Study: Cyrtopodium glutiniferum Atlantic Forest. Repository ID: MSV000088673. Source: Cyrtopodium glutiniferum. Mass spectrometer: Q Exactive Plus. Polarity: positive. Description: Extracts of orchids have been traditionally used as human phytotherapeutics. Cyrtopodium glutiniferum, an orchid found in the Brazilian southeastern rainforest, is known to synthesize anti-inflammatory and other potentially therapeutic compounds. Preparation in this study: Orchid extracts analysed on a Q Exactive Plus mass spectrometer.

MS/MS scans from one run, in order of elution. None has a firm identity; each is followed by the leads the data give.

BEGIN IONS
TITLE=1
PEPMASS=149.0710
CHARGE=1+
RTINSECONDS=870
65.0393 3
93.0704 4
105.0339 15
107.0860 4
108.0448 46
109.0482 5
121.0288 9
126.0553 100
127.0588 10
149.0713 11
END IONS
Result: Best ion formula, uncertain: C8H9N2O+.

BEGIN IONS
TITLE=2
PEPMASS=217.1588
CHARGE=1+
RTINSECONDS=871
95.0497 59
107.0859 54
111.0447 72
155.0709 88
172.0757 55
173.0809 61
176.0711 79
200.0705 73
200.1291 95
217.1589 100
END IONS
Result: Small ions: 107.0859 C8H11+, 95.0497 C6H7O+.

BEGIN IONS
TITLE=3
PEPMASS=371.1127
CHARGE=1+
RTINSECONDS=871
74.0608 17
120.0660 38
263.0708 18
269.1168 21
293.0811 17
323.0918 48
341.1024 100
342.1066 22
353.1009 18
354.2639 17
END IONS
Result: Best ion formula, uncertain: C20H19O7+. This scan alone may not settle the call. Confidence 0.82.
Peaks: 263.0708 C17H11O3+ (loss of C3H8O4) | 293.0811 C18H13O4+ (loss of C2H6O3) | 323.0918 C19H15O5+ (loss of CH4O2) | 341.1024 C19H17O6+ (loss of CH2O)

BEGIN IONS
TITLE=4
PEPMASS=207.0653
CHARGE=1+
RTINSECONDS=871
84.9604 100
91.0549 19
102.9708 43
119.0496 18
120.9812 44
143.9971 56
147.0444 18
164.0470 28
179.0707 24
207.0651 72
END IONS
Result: The ion is C11H11O4+. Much of the strong signal is not assigned to this ion.

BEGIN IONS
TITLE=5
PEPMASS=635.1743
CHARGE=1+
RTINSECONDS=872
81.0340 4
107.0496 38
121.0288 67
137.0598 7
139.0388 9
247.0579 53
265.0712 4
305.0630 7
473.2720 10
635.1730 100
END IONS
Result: Likely formula C31H32O13 ([M+Na]+, ion C31H32NaO13+). This ion alone may not settle the call. Confidence 0.81.
Peaks: 81.0340 C5H5O+ | 107.0496 C7H7O+ | 121.0288 C7H5O2+ | 137.0598 C8H9O2+ | 139.0388 C7H7O3+ | 247.0579 C11H12NaO5+ | 265.0712 C13H13O6+ | 635.1730 C31H32NaO13+ (precursor)

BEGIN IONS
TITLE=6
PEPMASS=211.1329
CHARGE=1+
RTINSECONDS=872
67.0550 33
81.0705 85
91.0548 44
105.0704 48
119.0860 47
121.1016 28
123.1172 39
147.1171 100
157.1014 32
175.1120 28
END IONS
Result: Tentatively the lipid FA 12:2;O2 (C12H20O4, [M+H-H2O]+). Confidence 0.59.
Peaks: 67.0550 C5H7+ (loss of C7H12O3) | 81.0705 C6H9+ (loss of C6H10O3) | 91.0548 C7H7+ (loss of C5H12O3) | 105.0704 C8H9+ (loss of C4H10O3) | 119.0860 C9H11+ (loss of C3H8O3) | 121.1016 C9H13+ (loss of C3H6O3) | 123.1172 C9H15+ (loss of C3H4O3) | 147.1171 C11H15+ (loss of CH2O2 + H2O) | 157.1014 C12H13+ (loss of 3 H2O) | 175.1120 C12H15O+ (loss of 2 H2O)

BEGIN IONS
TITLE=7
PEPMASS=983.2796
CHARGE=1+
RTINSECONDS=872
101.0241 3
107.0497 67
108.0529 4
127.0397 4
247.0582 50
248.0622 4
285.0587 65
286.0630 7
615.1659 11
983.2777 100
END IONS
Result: Small ions: 127.0397 C6H7O3+, 107.0497 C7H7O+, 101.0241 C4H5O3+.

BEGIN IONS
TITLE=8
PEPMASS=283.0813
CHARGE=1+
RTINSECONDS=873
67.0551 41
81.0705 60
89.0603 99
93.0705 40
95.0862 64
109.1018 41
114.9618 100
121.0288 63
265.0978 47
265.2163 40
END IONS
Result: Precursor loses C6H10O5 to 121.0288. Small ions: 109.1018 C8H13+, 95.0862 C7H11+, 93.0705 C7H9+, 89.0603 C4H9O2+, 81.0705 C6H9+. Often a marker: 89.0603 (polyethylene glycol unit); isomers are possible.

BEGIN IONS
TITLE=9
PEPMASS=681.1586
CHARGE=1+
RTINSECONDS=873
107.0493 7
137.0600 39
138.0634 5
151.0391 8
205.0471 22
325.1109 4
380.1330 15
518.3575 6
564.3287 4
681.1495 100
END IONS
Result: Small ions: 151.0391 C8H7O3+, 107.0493 C7H7O+.

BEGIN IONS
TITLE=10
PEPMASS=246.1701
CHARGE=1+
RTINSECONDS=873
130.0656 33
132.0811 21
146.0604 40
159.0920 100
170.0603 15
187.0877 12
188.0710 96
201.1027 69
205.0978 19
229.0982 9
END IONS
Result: Best ion formula, uncertain: C12H24NO4+. Much of the strong signal is not assigned to this ion.

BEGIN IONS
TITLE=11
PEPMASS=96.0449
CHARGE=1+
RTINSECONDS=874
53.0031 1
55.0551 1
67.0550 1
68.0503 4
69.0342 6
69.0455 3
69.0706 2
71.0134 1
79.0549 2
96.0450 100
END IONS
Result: Best ion formula, uncertain: C5H6NO+. Confidence 0.57.
Peaks: 53.0031 C3HO+ (loss of C2H5N) | 68.0503 C4H6N+ (loss of CO) | 69.0342 C4H5O+ (loss of HCN) | 96.0450 C5H6NO+ (precursor)

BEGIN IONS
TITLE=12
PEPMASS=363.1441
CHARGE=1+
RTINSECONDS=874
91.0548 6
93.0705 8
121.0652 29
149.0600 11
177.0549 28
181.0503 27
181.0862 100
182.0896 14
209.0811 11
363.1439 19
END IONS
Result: Tentatively 1,2-bis(4-hydroxy-3,5-dimethoxyphenyl)propan-1-one, COc1cc(C(=O)C(C)c2cc(OC)c(O)c(OC)c2)cc(OC)c1O (C19H22O7, [M+H]+). Confidence 0.63.
Possible structures for C19H22O7 [M+H]+ (probability): 1,2-bis(4-hydroxy-3,5-dimethoxyphenyl)propan-1-one, COc1cc(C(=O)C(C)c2cc(OC)c(O)c(OC)c2)cc(OC)c1O: 0.63 | something else: 0.37
Peaks: 91.0548 C7H7+ | 93.0705 C7H9+ | 121.0652 C8H9O+ | 149.0600 C9H9O2+ | 177.0549 C10H9O3+ (loss of C9H14O4) | 181.0503 C9H9O4+ (loss of C10H14O3) | 181.0862 C10H13O3+ (loss of C9H10O4) | 209.0811 C11H13O4+ (loss of C8H10O3) | 363.1439 C19H23O7+ (precursor)

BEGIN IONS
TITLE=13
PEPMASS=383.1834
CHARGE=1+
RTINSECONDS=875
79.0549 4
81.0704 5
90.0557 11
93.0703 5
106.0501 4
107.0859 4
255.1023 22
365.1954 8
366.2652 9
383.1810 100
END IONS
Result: Small ions: 107.0859 C8H11+, 106.0501 C3H8NO3+, 93.0703 C7H9+, 90.0557 C3H8NO2+, 81.0704 C6H9+, 79.0549 C6H7+.

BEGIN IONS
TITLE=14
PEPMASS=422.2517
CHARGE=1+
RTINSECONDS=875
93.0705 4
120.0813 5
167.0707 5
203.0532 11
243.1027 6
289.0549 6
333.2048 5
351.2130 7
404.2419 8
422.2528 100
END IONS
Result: Likely formula C21H37NO6 ([M+Na]+, ion C21H37NNaO6+). Confidence 0.90.
Peaks: 93.0705 C7H9+ | 120.0813 C8H10N+ | 167.0707 C9H11O3+ | 203.0532 C6H12NaO6+ | 333.2048 C18H30NaO4+ (loss of C3H7NO2) | 404.2419 C21H35NNaO5+ (loss of H2O) | 422.2528 C21H37NNaO6+ (precursor)

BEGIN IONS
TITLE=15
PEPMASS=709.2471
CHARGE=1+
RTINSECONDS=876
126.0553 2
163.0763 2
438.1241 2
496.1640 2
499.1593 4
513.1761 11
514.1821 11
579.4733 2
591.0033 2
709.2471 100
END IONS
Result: Best ion formula, uncertain: C35H42NaO14+. Confidence 0.68.
Peaks: 163.0763 C10H11O2+ | 499.1593 C24H28NaO10+ | 514.1821 C25H31NaO10+• | 709.2471 C35H42NaO14+ (precursor)

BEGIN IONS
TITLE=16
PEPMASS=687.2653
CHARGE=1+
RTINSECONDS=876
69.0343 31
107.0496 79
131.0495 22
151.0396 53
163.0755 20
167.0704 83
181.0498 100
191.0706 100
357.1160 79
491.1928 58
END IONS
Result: Small ions: 107.0496 C7H7O+, 69.0343 C4H5O+.

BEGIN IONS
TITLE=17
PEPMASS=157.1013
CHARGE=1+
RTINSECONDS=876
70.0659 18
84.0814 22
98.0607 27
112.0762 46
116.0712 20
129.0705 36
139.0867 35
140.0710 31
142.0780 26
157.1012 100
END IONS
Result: Precursor loses C2H4 to 129.0705. Small ions: 129.0705 C10H9+.

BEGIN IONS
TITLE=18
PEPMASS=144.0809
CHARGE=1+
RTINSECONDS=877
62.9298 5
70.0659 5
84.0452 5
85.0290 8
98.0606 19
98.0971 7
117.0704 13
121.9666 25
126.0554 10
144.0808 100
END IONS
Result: Best ion formula, uncertain: C10H10N+.

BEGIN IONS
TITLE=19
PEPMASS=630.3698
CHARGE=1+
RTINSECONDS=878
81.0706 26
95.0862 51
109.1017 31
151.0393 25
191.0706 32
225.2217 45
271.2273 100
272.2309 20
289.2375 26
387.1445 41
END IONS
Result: Likely formula C28H52O14 ([M+NH4]+, ion C28H56NO14+). This ion alone may not settle the call. Confidence 0.90.
Peaks: 81.0706 C6H9+ | 95.0862 C7H11+ | 109.1017 C8H13+ | 151.0393 C8H7O3+ | 191.0706 C11H11O3+ | 225.2217 C15H29O+ | 271.2273 C16H31O3+

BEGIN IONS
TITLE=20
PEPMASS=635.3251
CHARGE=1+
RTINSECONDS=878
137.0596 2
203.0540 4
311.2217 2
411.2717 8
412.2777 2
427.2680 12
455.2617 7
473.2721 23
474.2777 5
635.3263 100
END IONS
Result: Likely formula C28H52O14 ([M+Na]+, ion C28H52NaO14+).

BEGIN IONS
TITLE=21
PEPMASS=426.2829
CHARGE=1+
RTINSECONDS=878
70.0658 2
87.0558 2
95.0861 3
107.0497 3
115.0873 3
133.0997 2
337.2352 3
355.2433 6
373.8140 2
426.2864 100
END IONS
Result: Best ion formula, uncertain: C21H41NNaO6+. This scan alone may not settle the call.

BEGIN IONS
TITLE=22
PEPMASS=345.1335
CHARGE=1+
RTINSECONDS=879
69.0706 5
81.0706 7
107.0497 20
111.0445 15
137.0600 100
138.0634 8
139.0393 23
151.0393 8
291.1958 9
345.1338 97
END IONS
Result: Likely formula C19H20O6 ([M+H]+, ion C19H21O6+). Confidence 0.79.
Peaks: 69.0706 C5H9+ | 81.0706 C6H9+ | 107.0497 C7H7O+ | 111.0445 C6H7O2+ | 137.0600 C8H9O2+ | 139.0393 C7H7O3+ | 151.0393 C8H7O3+ (loss of C11H14O3) | 345.1338 C19H21O6+ (precursor)

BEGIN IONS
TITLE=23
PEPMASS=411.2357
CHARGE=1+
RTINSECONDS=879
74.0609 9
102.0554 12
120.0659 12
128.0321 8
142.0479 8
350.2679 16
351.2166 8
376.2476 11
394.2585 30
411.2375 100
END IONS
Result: Likely formula C20H36O7 ([M+Na]+, ion C20H36NaO7+).

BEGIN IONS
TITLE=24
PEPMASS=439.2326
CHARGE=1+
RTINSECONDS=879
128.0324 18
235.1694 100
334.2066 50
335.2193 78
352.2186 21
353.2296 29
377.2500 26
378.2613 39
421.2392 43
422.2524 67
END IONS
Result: No annotation.

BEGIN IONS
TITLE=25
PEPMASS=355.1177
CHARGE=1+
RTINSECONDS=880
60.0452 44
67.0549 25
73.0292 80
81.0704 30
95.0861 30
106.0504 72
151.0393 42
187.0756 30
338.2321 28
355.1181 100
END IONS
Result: The ion is C20H19O6+. This scan alone may not settle the call. Confidence 0.91.
Peaks: 67.0549 C5H7+ | 73.0292 C3H5O2+ | 81.0704 C6H9+ | 95.0861 C7H11+ | 151.0393 C8H7O3+ | 187.0756 C12H11O2+ (loss of C8H8O4) | 355.1181 C20H19O6+ (precursor)

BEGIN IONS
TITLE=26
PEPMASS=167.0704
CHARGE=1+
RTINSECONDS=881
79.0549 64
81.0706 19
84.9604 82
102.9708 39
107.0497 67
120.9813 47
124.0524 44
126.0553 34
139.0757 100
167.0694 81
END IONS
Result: Precursor loses CO to 139.0757, C2H4O2 to 107.0497, C3H2O3 to 81.0706. Small ions: 126.0553 C6H8NO2+, 107.0497 C7H7O+, 81.0706 C6H9+, 79.0549 C6H7+.

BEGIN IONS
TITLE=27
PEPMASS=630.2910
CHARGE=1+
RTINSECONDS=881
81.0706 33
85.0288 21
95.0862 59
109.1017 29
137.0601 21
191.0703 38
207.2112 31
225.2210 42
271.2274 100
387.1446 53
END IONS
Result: Best ion formula, uncertain: C33H44NO11+. Confidence 0.51.
Peaks: 81.0706 C6H9+ | 85.0288 C4H5O2+ | 95.0862 C7H11+ | 109.1017 C8H13+ | 137.0601 C8H9O2+ | 191.0703 C11H11O3+ | 207.2112 C15H27+ | 271.2274 C16H31O3+ | 387.1446 C21H23O7+

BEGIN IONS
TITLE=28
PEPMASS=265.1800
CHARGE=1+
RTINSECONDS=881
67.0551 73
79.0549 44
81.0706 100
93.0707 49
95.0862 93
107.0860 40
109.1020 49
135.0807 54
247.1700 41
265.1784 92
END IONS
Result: Precursor loses H2O to 247.1700. Small ions: 135.0807 C9H11O+, 109.1020 C8H13+, 107.0860 C8H11+, 95.0862 C7H11+, 93.0707 C7H9+, 81.0706 C6H9+, 79.0549 C6H7+.

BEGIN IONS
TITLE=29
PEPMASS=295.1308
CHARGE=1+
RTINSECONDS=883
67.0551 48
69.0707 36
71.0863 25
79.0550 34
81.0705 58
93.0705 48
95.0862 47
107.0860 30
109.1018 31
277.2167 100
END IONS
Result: Small ions: 109.1018 C8H13+, 107.0860 C8H11+, 95.0862 C7H11+, 93.0705 C7H9+, 81.0705 C6H9+, 79.0550 C6H7+, 71.0863 C5H11+.

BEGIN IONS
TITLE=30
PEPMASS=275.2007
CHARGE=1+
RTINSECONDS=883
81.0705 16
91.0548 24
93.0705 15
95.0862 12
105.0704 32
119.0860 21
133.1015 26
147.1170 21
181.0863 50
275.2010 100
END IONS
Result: The ion is C18H27O2+. Class: Fatty Acyls. Confidence 1.00.
Peaks: 81.0705 C6H9+ (loss of C12H18O2) | 91.0548 C7H7+ (loss of C11H20O2) | 93.0705 C7H9+ (loss of C11H18O2) | 95.0862 C7H11+ (loss of C11H16O2) | 105.0704 C8H9+ (loss of C10H18O2) | 119.0860 C9H11+ (loss of C9H16O2) | 133.1015 C10H13+ (loss of C8H14O2) | 147.1170 C11H15+ (loss of C7H12O2) | 275.2010 C18H27O2+ (precursor)
